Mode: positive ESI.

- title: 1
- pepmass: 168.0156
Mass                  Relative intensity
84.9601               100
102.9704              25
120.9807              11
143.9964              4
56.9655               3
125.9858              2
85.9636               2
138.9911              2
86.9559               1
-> Reads as inorganic or metal-containing ion. Eluted at 7.4 min.

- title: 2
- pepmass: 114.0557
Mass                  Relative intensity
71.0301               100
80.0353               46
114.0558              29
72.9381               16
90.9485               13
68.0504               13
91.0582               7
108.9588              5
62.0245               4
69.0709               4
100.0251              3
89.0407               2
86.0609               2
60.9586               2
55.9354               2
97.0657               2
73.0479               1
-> Losses from the precursor: CH2O2 to 68.0504. Small ions: 68.0504 C4H6N+. Formula: undetermined. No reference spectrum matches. Eluted at 7.3 min.

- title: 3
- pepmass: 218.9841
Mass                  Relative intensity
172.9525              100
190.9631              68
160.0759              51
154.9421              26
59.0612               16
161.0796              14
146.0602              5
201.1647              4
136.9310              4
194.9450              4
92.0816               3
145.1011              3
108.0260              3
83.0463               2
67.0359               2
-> Reads as inorganic or metal-containing ion. Eluted at 7.4 min.

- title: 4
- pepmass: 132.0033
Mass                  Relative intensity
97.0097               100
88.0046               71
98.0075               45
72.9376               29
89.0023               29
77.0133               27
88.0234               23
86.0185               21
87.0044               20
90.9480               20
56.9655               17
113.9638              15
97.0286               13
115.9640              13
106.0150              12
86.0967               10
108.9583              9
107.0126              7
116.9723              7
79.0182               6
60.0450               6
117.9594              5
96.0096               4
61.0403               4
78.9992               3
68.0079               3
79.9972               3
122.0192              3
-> Formula: undetermined. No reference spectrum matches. Eluted at 7.4 min.

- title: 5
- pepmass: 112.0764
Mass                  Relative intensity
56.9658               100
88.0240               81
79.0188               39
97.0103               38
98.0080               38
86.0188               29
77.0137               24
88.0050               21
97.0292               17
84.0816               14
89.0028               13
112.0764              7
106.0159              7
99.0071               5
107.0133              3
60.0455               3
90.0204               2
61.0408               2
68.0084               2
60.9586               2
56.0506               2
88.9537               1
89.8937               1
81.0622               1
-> Best ion formula, uncertain: C6H10NO+. Much of the strong signal is not assigned to this ion. Eluted at 7.3 min.

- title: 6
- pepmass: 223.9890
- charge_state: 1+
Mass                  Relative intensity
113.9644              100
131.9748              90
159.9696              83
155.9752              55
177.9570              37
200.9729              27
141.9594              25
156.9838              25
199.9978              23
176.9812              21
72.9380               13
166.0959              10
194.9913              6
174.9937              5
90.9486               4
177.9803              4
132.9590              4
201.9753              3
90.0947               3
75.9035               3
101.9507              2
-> Reads as inorganic or metal-containing ion. Eluted at 7.3 min.

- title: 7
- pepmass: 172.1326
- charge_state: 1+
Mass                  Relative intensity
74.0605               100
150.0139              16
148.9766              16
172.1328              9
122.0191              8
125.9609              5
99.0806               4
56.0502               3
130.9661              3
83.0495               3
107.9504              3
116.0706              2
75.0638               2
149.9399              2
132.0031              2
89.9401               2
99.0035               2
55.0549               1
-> Small ions: 74.0605 C3H8NO+. Tentative formulas, best first: C9H18NO2+ (score 0.29, explains 44%). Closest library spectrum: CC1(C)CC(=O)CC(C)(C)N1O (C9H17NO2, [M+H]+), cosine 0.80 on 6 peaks; too weak to name it. Eluted at 7.4 min.

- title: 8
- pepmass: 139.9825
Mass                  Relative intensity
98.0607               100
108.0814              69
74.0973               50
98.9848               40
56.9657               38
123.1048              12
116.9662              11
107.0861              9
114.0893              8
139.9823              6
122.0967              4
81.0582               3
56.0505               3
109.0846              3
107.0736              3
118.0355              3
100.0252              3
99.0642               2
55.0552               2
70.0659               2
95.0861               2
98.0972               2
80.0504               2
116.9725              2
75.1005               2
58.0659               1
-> Formula: undetermined. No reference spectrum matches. Eluted at 7.4 min.

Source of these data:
Species: Equus caballus
Run details: method: dd-MS2 acquisition; material: blood plasma; health: equine metabolic syndrome
Project: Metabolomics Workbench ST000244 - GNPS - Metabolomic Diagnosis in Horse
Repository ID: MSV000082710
